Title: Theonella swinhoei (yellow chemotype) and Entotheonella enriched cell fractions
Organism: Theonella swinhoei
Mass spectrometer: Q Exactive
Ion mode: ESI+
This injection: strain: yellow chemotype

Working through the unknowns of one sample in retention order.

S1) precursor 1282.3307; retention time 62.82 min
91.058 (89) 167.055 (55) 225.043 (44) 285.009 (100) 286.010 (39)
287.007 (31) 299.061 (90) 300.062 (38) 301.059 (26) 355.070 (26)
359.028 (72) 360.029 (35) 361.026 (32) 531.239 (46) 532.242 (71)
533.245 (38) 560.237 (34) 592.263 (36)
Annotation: Best ion formula, uncertain: C63H58Cl2N9O17+. Confidence 0.58.

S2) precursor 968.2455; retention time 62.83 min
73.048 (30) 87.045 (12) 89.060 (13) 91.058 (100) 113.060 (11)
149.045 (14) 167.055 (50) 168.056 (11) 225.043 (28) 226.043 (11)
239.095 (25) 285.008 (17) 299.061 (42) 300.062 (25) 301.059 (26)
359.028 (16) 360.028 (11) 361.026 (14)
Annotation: Small ions: 89.060 C4H9O2+, 87.045 C4H7O2+. No confident formula. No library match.

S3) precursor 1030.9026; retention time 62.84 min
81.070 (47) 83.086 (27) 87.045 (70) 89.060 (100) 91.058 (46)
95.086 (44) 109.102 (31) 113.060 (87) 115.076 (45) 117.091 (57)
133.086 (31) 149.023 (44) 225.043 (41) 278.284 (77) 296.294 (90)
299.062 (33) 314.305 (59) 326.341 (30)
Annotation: Small ions: 89.060 C4H9O2+, 87.045 C4H7O2+, 83.086 C6H11+. Commonly read as 89.060 (polyethylene glycol unit), though other structures fit. No confident formula. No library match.

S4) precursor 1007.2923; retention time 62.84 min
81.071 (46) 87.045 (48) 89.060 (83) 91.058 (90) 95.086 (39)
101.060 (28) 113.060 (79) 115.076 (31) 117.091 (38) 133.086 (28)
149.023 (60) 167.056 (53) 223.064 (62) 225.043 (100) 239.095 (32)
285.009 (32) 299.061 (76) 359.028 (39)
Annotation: Small ions: 89.060 C4H9O2+, 87.045 C4H7O2+, 81.071 C6H9+. Commonly read as 89.060 (polyethylene glycol unit), though other structures fit. No confident formula. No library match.

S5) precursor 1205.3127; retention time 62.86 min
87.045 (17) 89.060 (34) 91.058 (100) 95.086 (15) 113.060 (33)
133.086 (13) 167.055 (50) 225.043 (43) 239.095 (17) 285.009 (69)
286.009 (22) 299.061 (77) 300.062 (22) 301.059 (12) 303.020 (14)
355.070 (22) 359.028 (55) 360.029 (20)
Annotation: Reads as siloxane background ion. Confidence 0.95.

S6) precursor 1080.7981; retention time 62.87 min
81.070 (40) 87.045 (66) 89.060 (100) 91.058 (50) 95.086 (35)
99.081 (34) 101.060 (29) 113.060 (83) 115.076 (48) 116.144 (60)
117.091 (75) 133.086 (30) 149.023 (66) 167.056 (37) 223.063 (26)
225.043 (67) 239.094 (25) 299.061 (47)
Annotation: Small ions: 116.144 C7H18N+, 89.060 C4H9O2+, 87.045 C4H7O2+, 81.070 C6H9+. Commonly read as 89.060 (polyethylene glycol unit), though other structures fit. No confident formula. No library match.

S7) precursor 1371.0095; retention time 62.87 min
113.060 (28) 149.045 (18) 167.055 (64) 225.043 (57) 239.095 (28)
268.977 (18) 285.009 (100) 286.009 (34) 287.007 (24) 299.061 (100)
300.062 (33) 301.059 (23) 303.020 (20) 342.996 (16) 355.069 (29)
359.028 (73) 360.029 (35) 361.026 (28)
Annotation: Reads as siloxane background ion. Confidence 0.95.

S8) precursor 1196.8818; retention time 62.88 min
87.045 (73) [C4H7O2+] 89.060 (100) [C4H9O2+] 91.058 (57) 95.086 (37) [C7H11+] 99.081 (40) [C6H11O+]
101.060 (32) [C5H9O2+] 105.034 (27) [C7H5O+] 113.060 (90) [C6H9O2+] 115.076 (59) [C6H11O2+] 117.091 (90) [C6H13O2+]
133.086 (40) 167.056 (45) [C5H11O6+] 225.043 (62) 239.094 (35) 299.061 (61)
301.141 (51) 413.266 (94) [C26H37O4+] 414.269 (58)
Annotation: Best ion formula, uncertain: C60H126NO21+. This spectrum alone may not be enough to confirm it. Confidence 0.54.

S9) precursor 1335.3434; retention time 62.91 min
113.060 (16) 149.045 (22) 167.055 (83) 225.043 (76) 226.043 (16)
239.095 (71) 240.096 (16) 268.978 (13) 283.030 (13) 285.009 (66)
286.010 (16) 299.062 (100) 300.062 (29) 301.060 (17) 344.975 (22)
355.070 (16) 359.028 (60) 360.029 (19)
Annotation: Reads as siloxane background ion. Confidence 0.95.

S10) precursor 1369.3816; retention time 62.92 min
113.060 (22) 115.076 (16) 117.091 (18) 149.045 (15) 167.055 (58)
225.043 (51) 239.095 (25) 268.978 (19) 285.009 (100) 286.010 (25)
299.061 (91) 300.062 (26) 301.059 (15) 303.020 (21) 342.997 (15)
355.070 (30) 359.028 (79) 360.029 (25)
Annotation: Reads as siloxane background ion. Confidence 0.95.

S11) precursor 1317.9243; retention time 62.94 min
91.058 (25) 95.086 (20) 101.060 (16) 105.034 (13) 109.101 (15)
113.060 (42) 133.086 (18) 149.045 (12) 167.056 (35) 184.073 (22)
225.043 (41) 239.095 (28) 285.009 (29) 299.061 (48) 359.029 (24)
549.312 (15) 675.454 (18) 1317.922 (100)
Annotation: No confident formula. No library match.

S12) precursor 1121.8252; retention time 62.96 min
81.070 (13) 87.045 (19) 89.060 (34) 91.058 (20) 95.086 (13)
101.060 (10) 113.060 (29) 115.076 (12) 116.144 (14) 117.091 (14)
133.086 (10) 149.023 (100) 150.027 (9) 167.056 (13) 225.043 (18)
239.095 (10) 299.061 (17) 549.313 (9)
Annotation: Small ions: 116.144 C7H18N+, 89.060 C4H9O2+, 87.045 C4H7O2+, 81.070 C6H9+. Commonly read as 89.060 (polyethylene glycol unit), though other structures fit. No confident formula. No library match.

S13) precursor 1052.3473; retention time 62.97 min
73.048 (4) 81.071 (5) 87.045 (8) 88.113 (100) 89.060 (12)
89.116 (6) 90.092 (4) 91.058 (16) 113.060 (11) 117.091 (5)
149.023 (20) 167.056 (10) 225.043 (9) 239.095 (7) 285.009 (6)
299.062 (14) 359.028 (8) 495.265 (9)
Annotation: Small ions: 89.060 C4H9O2+, 88.113 C5H14N+, 87.045 C4H7O2+. No confident formula. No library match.

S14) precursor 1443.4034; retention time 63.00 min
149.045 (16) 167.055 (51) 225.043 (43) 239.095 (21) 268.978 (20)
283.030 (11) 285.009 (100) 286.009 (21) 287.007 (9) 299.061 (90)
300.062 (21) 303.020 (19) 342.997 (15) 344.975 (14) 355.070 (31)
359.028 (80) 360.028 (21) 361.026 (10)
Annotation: Reads as siloxane background ion. Confidence 0.95.

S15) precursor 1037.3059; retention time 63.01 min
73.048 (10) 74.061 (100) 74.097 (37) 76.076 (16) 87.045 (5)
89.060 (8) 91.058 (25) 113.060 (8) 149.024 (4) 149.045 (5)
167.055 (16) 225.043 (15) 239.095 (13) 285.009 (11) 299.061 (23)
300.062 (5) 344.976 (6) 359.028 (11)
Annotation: Small ions: 89.060 C4H9O2+, 76.076 C3H10NO+, 74.097 C4H12N+, 74.061 C3H8NO+. No confident formula. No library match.

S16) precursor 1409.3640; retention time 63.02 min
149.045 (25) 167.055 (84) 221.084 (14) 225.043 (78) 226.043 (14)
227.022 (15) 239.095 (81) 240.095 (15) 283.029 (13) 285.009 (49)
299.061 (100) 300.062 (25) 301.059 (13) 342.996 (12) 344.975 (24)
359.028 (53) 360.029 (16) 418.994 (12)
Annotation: Reads as siloxane background ion. Confidence 0.95.

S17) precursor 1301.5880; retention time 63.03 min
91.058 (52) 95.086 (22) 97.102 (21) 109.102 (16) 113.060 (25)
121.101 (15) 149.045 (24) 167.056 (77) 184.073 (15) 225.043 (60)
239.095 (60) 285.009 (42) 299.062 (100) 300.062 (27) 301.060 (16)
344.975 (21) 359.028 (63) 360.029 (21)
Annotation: Small ions: 97.102 C7H13+. No confident formula. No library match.

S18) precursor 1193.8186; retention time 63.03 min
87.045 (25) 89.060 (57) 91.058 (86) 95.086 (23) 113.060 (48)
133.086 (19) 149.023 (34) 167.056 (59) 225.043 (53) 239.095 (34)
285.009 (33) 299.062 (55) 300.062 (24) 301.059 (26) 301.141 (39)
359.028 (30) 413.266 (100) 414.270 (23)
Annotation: Small ions: 89.060 C4H9O2+, 87.045 C4H7O2+. Commonly read as 89.060 (polyethylene glycol unit), though other structures fit. No confident formula. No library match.

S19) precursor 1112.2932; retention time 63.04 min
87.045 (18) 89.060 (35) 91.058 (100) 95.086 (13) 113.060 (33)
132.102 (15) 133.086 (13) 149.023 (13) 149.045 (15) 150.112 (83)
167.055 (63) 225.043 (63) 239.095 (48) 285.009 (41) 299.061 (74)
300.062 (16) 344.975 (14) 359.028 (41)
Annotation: Small ions: 150.112 C6H16NO3+, 89.060 C4H9O2+, 87.045 C4H7O2+. Commonly read as 89.060 (polyethylene glycol unit), though other structures fit. No confident formula. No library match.

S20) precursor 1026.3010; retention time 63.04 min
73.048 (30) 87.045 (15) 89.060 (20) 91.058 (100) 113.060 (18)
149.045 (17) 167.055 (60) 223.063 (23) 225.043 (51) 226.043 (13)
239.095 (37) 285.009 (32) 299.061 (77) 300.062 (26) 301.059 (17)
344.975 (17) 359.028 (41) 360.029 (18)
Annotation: Small ions: 89.060 C4H9O2+, 87.045 C4H7O2+. Commonly read as 89.060 (polyethylene glycol unit), though other structures fit. No confident formula. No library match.

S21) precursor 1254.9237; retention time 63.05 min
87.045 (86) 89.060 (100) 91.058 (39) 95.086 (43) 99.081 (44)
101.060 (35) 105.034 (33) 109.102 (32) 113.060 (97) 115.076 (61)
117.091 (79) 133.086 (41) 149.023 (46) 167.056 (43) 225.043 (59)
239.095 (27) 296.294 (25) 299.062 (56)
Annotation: Small ions: 89.060 C4H9O2+, 87.045 C4H7O2+. Commonly read as 89.060 (polyethylene glycol unit), though other structures fit. No confident formula. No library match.

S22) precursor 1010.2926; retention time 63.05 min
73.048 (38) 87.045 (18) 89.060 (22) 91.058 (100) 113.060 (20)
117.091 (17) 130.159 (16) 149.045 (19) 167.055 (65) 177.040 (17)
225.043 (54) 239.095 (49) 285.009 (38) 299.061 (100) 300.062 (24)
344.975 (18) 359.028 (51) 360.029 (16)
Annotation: Small ions: 130.159 C8H20N+, 89.060 C4H9O2+, 87.045 C4H7O2+. Commonly read as 89.060 (polyethylene glycol unit), though other structures fit. No confident formula. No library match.

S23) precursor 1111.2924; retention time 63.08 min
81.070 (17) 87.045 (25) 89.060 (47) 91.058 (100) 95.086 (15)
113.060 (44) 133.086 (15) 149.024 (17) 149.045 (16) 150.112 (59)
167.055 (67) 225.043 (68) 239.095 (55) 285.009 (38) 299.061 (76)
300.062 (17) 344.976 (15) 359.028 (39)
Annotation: Reads as siloxane background ion. Confidence 0.95.

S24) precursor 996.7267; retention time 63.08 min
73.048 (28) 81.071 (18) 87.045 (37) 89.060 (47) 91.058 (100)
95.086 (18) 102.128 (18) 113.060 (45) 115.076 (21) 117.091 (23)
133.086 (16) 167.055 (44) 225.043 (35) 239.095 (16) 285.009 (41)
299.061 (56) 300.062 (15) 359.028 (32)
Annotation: Small ions: 102.128 C6H16N+, 89.060 C4H9O2+, 87.045 C4H7O2+, 81.071 C6H9+. Commonly read as 89.060 (polyethylene glycol unit), though other structures fit. No confident formula. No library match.

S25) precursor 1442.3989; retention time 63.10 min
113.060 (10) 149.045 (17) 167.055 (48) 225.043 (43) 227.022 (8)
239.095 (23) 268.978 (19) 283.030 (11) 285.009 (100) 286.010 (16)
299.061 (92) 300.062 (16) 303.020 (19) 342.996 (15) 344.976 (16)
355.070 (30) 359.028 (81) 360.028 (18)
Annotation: Reads as siloxane background ion. Confidence 0.95.
